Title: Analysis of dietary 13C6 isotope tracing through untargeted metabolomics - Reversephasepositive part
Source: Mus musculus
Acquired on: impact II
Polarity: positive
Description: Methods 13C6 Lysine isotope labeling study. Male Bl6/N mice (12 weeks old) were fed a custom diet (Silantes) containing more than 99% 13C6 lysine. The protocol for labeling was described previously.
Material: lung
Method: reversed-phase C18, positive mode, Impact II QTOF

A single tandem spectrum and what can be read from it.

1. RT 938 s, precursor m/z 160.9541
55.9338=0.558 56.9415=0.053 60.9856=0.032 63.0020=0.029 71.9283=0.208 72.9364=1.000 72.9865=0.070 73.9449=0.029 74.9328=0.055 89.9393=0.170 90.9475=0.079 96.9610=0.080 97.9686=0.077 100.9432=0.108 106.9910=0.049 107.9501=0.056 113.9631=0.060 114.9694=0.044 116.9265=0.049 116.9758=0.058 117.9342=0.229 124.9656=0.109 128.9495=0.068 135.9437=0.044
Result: Reads as inorganic or metal-containing ion. Confidence 0.80.
